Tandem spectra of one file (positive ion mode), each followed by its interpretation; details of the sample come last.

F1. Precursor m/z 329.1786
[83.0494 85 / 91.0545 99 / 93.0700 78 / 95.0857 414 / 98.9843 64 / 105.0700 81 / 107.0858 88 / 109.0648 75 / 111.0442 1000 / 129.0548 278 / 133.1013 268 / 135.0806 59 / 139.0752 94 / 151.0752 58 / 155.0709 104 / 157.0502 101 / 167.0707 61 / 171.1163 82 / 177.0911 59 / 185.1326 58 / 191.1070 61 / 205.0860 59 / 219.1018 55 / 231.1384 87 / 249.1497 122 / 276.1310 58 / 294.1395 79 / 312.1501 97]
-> Ranked ion formulas (unconfirmed): C17H29O4S+ (score 0.76, explains 80%). Assuming C17H29O4S+: assigned ions: 249.1497 C15H21O3+, 231.1384 C15H19O2+, 191.1070 C12H15O2+, 185.1326 C14H17+, 177.0911 C11H13O2+, 171.1163 C13H15+, 167.0707 C9H11O3+, 157.0502 C7H9O4+, 155.0709 C8H11O3+, 151.0752 C9H11O2+, 139.0752 C8H11O2+, 135.0806 C9H11O+, 133.1013 C10H13+, 129.0548 C6H9O3+, 111.0442 C6H7O2+, 109.0648 C7H9O+, 107.0858 C8H11+, 105.0700 C8H9+, 95.0857 C7H11+, 93.0700 C7H9+, 91.0545 C7H7+, 83.0494 C5H7O+. Retention 4.6 min.

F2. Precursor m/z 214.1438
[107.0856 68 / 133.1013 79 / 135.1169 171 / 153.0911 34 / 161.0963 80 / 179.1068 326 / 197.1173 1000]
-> [M+NH4]+ of C11H16O3, probably Loliolide, CC1(C)CC(O)CC2(C)OC(=O)C=C12. Retention 4.5 min.
Ranked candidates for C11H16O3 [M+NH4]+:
  Loliolide, CC1(C)CC(O)CC2(C)OC(=O)C=C12, p=77%
  8-hydroxy-5,5-dimethyl-4-oxatricyclo[5.2.1.02,6]decan-3-one, CC1(C)OC(=O)C2C3CC(O)C(C3)C21, p=7%
  none of these, p=16%
Peak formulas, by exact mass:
  m/z 107.0856 C8H11+
  m/z 133.1013 C10H13+ loss of CH7NO3
  m/z 135.1169 C10H15+ loss of CH5NO3
  m/z 161.0963 C11H13O+ loss of 2 H2O + NH3
  m/z 179.1068 C11H15O2+ loss of H2O + NH3
  m/z 197.1173 C11H17O3+ loss of NH3

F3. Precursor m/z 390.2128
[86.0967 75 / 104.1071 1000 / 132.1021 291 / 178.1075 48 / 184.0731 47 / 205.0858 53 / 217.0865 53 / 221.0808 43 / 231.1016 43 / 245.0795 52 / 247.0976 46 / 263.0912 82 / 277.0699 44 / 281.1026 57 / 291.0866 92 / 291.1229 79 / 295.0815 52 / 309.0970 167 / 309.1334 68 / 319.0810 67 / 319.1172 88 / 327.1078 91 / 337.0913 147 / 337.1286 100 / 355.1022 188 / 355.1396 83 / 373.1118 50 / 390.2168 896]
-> Fragments with one fitting formula: 132.1021 C6H14NO2+, 104.1071 C5H14NO+, 86.0967 C5H12N+. Ranked ion formulas (unconfirmed): C18H32NO8+ (score 0.13, explains 38%). Retention 3.1 min.

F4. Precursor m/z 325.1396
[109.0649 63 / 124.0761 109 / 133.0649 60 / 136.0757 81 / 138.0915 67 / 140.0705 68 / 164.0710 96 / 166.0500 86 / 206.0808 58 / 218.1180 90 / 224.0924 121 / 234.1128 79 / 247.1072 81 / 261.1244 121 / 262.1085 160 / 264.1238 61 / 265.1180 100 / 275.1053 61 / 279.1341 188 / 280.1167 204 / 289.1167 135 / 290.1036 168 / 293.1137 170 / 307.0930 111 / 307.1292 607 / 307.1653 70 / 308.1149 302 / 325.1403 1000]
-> C15H21N2O6+; most likely C15H20N2O6 as [M+H]+. No structure assigned. Retention 2.5 min.
Peak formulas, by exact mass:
  m/z 109.0649 C7H9O+
  m/z 124.0761 C7H10NO+
  m/z 133.0649 C9H9O+
  m/z 136.0757 C8H10NO+
  m/z 138.0915 C8H12NO+
  m/z 140.0705 C7H10NO2+
  m/z 164.0710 C9H10NO2+
  m/z 166.0500 C8H8NO3+
  m/z 206.0808 C11H12NO3+
  m/z 218.1180 C13H16NO2+
  m/z 224.0924 C11H14NO4+
  m/z 234.1128 C13H16NO3+ loss of C2H5NO3
  m/z 247.1072 C13H15N2O3+ loss of C2H6O3
  m/z 261.1244 C14H17N2O3+ loss of CH2O2 + H2O
  m/z 262.1085 C14H16NO4+ loss of CH5NO2
  m/z 264.1238 C14H18NO4+ loss of CH3NO2
  m/z 265.1180 C13H17N2O4+ loss of C2H4O2
  m/z 279.1341 C14H19N2O4+ loss of CH2O2
  m/z 290.1036 C15H16NO5+ loss of H2O + NH3
  m/z 293.1137 C14H17N2O5+ loss of CH4O
  m/z 307.1292 C15H19N2O5+ loss of H2O
  m/z 325.1403 precursor

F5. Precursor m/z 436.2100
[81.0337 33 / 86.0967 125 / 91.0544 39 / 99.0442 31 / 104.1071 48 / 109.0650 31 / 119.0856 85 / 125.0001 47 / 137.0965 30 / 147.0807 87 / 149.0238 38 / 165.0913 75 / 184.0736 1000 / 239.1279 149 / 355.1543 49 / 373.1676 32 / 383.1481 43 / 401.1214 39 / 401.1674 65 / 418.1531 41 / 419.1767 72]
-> Ranked ion formulas (unconfirmed): C19H35NO8P+ (score 0.81, explains 76%); C24H31NNaO5+ (score 0.09, explains 76%). The first would be C19H34NO8P as [M+H]+. Assuming C19H35NO8P+: main product ions: 239.1279 C13H19O4+, 184.0736 C5H15NO4P+, 165.0913 C10H13O2+, 147.0807 C10H11O+, 125.0001 C2H6O4P+, 119.0856 C9H11+, 104.1071 C5H14NO+, 86.0967 C5H12N+. Retention 4.6 min.

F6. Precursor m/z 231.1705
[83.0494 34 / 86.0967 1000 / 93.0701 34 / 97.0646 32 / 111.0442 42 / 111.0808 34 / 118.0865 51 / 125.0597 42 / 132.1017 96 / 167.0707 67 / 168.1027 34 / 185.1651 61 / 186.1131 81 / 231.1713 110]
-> C11H23N2O3+; most likely C11H22N2O3 as [M+H]+. No structure assigned. Retention 2.2 min.
Peak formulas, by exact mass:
  m/z 86.0967 C5H12N+
  m/z 111.0442 C6H7O2+
  m/z 118.0865 C5H12NO2+
  m/z 125.0597 C7H9O2+
  m/z 132.1017 C6H14NO2+ loss of C5H9NO
  m/z 185.1651 C10H21N2O+ loss of CH2O2
  m/z 186.1131 C9H16NO3+ loss of C2H7N
  m/z 231.1713 precursor

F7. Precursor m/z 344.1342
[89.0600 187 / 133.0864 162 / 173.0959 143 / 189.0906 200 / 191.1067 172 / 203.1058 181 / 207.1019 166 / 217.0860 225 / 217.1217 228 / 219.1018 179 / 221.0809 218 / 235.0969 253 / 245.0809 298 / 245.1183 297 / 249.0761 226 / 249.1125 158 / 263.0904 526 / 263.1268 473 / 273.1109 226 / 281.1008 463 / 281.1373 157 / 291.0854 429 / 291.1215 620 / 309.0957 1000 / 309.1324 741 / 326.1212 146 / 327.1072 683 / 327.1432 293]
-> The ion is C15H22NO8+. This scan alone may not settle the call. Retention 3.4 min.

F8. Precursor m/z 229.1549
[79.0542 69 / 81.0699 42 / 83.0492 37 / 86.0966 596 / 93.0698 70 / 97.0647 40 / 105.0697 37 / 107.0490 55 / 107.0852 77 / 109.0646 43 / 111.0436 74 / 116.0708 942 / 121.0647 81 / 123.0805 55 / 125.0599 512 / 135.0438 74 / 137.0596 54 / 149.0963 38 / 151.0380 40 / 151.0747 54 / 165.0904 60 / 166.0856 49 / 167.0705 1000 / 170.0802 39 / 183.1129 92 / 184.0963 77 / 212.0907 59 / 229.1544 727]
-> C11H21N2O3+; most likely C11H20N2O3 as [M+H]+. No structure assigned. Class: Carboxylic acids and derivatives. Retention 2.1 min.
Peak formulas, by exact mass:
  m/z 79.0542 C6H7+
  m/z 81.0699 C6H9+
  m/z 86.0966 C5H12N+
  m/z 93.0698 C7H9+
  m/z 97.0647 C6H9O+
  m/z 107.0490 C7H7O+
  m/z 107.0852 C8H11+
  m/z 109.0646 C7H9O+
  m/z 111.0436 C6H7O2+
  m/z 116.0708 C5H10NO2+
  m/z 121.0647 C8H9O+
  m/z 123.0805 C8H11O+
  m/z 125.0599 C7H9O2+
  m/z 137.0596 C8H9O2+ loss of C3H12N2O
  m/z 151.0747 C9H11O2+ loss of C2H10N2O
  m/z 165.0904 C10H13O2+ loss of CH8N2O
  m/z 166.0856 C9H12NO2+ loss of C2H9NO
  m/z 183.1129 C9H15N2O2+ loss of C2H6O
  m/z 184.0963 C9H14NO3+ loss of C2H7N
  m/z 229.1544 precursor

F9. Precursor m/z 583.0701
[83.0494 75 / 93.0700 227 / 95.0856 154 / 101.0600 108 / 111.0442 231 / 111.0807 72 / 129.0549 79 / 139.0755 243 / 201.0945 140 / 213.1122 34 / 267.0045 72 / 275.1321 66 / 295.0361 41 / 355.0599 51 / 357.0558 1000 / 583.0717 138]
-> Fragments with one fitting formula: 139.0755 C8H11O2+, 129.0549 C6H9O3+, 111.0807 C7H11O+, 111.0442 C6H7O2+, 101.0600 C5H9O2+, 95.0856 C7H11+, 93.0700 C7H9+, 83.0494 C5H7O+. Retention 2.6 min.

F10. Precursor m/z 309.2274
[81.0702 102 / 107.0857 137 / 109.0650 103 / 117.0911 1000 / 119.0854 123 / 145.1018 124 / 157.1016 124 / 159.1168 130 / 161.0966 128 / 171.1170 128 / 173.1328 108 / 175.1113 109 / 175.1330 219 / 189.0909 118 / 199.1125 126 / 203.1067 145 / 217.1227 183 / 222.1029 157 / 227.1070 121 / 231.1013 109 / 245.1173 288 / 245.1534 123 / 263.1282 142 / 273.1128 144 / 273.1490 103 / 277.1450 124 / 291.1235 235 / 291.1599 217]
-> C15H33O6+; most likely C15H32O6 as [M+H]+. No structure assigned. Retention 5.2 min.

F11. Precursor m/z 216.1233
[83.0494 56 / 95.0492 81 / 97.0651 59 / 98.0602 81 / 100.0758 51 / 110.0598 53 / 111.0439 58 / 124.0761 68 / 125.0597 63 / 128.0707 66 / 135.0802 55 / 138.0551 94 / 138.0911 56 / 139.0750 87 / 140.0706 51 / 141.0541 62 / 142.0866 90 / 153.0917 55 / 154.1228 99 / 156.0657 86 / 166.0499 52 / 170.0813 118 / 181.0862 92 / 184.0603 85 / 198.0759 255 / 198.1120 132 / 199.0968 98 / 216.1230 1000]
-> Tentative composition C10H18NO4+. Retention 2.2 min.
Peak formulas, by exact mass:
  m/z 83.0494 C5H7O+
  m/z 95.0492 C6H7O+
  m/z 97.0651 C6H9O+
  m/z 98.0602 C5H8NO+
  m/z 100.0758 C5H10NO+
  m/z 110.0598 C6H8NO+
  m/z 111.0439 C6H7O2+
  m/z 124.0761 C7H10NO+ loss of C3H8O3
  m/z 125.0597 C7H9O2+ loss of C3H9NO2
  m/z 128.0707 C6H10NO2+ loss of C4H8O2
  m/z 135.0802 C9H11O+ loss of CH7NO3
  m/z 138.0551 C7H8NO2+ loss of C3H10O2
  m/z 138.0911 C8H12NO+ loss of C2H6O3
  m/z 139.0750 C8H11O2+ loss of C2H7NO2
  m/z 140.0706 C7H10NO2+ loss of C3H8O2
  m/z 141.0541 C7H9O3+ loss of C3H9NO
  m/z 142.0866 C7H12NO2+ loss of C3H6O2
  m/z 153.0917 C9H13O2+ loss of CH5NO2
  m/z 154.1228 C9H16NO+ loss of CH2O3
  m/z 156.0657 C7H10NO3+ loss of C3H8O
  m/z 170.0813 C8H12NO3+ loss of C2H6O
  m/z 181.0862 C10H13O3+ loss of H2O + NH3
  m/z 198.1120 C10H16NO3+ loss of H2O
  m/z 199.0968 C10H15O4+ loss of NH3
  m/z 216.1230 precursor

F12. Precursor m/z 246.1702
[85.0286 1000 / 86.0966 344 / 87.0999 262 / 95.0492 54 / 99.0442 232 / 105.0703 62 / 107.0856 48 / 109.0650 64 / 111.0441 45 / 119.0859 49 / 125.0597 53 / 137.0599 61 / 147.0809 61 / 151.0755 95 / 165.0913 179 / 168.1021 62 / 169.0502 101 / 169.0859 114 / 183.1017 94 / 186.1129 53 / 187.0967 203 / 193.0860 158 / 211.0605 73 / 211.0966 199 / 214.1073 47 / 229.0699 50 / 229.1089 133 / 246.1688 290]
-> Tentative composition C12H24NO4+. Retention 3.2 min.
Peak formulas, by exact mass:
  m/z 85.0286 C4H5O2+
  m/z 86.0966 C5H12N+
  m/z 95.0492 C6H7O+
  m/z 99.0442 C5H7O2+
  m/z 105.0703 C8H9+
  m/z 107.0856 C8H11+
  m/z 109.0650 C7H9O+
  m/z 111.0441 C6H7O2+
  m/z 119.0859 C9H11+
  m/z 125.0597 C7H9O2+
  m/z 147.0809 C10H11O+ loss of C2H13NO3
  m/z 151.0755 C9H11O2+ loss of C3H13NO2
  m/z 165.0913 C10H13O2+ loss of C2H11NO2
  m/z 168.1021 C9H14NO2+ loss of C3H10O2
  m/z 169.0859 C9H13O3+ loss of C3H11NO
  m/z 183.1017 C10H15O3+ loss of C2H9NO
  m/z 186.1129 C9H16NO3+ loss of C3H8O
  m/z 187.0967 C9H15O4+ loss of C3H9N
  m/z 246.1688 precursor

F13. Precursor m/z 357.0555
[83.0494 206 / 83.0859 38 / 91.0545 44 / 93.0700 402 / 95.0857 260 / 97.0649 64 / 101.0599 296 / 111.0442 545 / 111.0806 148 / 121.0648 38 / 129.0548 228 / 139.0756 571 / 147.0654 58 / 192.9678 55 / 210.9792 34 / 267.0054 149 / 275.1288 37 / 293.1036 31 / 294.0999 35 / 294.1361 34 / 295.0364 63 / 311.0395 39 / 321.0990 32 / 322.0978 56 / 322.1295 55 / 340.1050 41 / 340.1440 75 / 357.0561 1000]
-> Fragments with one fitting formula: 147.0654 C6H11O4+, 139.0756 C8H11O2+, 129.0548 C6H9O3+, 121.0648 C8H9O+, 111.0806 C7H11O+, 111.0442 C6H7O2+, 101.0599 C5H9O2+, 97.0649 C6H9O+, 95.0857 C7H11+, 93.0700 C7H9+, 91.0545 C7H7+, 83.0859 C6H11+, 83.0494 C5H7O+. Retention 3.2 min.

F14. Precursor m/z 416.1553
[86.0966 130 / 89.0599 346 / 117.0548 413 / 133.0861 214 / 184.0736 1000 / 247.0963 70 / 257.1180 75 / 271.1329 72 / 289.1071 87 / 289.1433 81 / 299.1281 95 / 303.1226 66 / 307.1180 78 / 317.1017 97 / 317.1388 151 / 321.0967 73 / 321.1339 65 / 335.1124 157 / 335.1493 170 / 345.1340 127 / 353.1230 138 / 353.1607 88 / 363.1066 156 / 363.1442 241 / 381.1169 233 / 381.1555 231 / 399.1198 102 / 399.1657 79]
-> Ranked ion formulas (unconfirmed): C18H26NO10+ (score 0.60, explains 63%). Assuming C18H26NO10+: main product ions: 353.1230 C17H21O8+, 335.1124 C17H19O7+, 321.1339 C17H21O6+, 321.0967 C16H17O7+, 317.1017 C17H17O6+, 307.1180 C16H19O6+, 303.1226 C17H19O5+, 289.1433 C17H21O4+, 289.1071 C16H17O5+, 271.1329 C17H19O3+, 257.1180 C16H17O3+, 247.0963 C14H15O4+, 133.0861 C6H13O3+, 117.0548 C5H9O3+, 89.0599 C4H9O2+. Retention 4.2 min.

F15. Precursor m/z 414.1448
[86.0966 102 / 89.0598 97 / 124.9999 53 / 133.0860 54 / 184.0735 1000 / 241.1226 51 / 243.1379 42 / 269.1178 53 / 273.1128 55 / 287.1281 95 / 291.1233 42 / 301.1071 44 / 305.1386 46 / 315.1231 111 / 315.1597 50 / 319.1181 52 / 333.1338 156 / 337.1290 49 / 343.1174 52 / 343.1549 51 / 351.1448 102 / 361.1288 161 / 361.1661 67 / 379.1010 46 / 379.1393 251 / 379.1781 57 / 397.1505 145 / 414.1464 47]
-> Fragments with one fitting formula: 133.0860 C6H13O3+, 89.0598 C4H9O2+, 86.0966 C5H12N+. Retention 4.4 min.

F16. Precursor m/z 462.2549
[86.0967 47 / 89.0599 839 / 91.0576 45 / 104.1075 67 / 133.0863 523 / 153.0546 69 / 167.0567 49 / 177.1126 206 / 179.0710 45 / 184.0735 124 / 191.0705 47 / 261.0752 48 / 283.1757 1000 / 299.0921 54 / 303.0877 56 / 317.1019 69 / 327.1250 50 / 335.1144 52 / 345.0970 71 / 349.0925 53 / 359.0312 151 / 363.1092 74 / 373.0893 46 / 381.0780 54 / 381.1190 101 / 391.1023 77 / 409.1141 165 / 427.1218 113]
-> C18H40NO12+; most likely C18H36O12 as [M+NH4]+. No structure assigned. Retention 2.7 min.
Ranked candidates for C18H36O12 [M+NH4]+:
  OCCOCCOCCOCCOCCOCCOC1OC(CO)C(O)C(O)C1O (in silico), p=20%
  none of these, p=80%
Peak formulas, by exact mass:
  m/z 89.0599 C4H9O2+
  m/z 133.0863 C6H13O3+
  m/z 153.0546 C8H9O3+
  m/z 177.1126 C8H17O4+
  m/z 179.0710 C10H11O3+
  m/z 184.0735 C9H12O4+•
  m/z 191.0705 C11H11O3+
  m/z 283.1757 C12H27O7+

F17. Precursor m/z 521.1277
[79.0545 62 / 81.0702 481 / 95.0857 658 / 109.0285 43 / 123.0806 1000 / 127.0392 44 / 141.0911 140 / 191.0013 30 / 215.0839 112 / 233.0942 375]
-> Fragments with one fitting formula: 141.0911 C8H13O2+, 123.0806 C8H11O+, 95.0857 C7H11+, 81.0702 C6H9+, 79.0545 C6H7+. Ranked ion formulas (unconfirmed): C22H26NaO13+ (score 0.08, explains 91%). Retention 3.1 min.

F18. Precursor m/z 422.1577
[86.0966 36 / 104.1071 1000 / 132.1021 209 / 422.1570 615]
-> Tentative composition C19H29KNO7+. This ion alone may not settle the call. Retention 4.7 min.
Peak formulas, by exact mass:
  m/z 104.1071 C5H14NO+
  m/z 132.1021 C6H14NO2+
  m/z 422.1570 precursor

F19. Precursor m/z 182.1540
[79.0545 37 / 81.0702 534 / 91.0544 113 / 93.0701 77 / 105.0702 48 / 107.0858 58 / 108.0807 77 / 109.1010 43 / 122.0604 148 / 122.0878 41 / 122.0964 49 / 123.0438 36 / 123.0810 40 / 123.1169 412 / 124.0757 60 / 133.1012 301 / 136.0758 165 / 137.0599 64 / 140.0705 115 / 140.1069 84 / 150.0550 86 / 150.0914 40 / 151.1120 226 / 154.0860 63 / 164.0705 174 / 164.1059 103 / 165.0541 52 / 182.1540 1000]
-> C11H20NO+; most likely C11H19NO as [M+H]+. No structure assigned. Retention 2.3 min.
Peak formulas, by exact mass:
  m/z 79.0545 C6H7+
  m/z 81.0702 C6H9+
  m/z 91.0544 C7H7+ loss of C4H13NO
  m/z 93.0701 C7H9+ loss of C4H11NO
  m/z 105.0702 C8H9+ loss of C3H11NO
  m/z 107.0858 C8H11+ loss of C3H9NO
  m/z 108.0807 C7H10N+ loss of C4H10O
  m/z 109.1010 C8H13+ loss of C3H7NO
  m/z 122.0964 C8H12N+ loss of C3H8O
  m/z 123.0810 C8H11O+ loss of C3H9N
  m/z 123.1169 C9H15+ loss of C2H5NO
  m/z 124.0757 C7H10NO+ loss of C4H10
  m/z 133.1012 C10H13+ loss of CH7NO
  m/z 140.1069 C8H14NO+ loss of C3H6
  m/z 151.1120 C10H15O+ loss of CH5N
  m/z 182.1540 precursor

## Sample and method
Source given for the study: Ocean Environmental Samples
Acquired on: Q Exactive
Study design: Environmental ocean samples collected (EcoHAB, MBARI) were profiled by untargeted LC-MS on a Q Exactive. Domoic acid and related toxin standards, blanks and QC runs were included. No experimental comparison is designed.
Run details: method: Q Exactive
Dataset: 220420 EcoHABMBARI0421 EnvMetabOrbi
Tags: Ocean
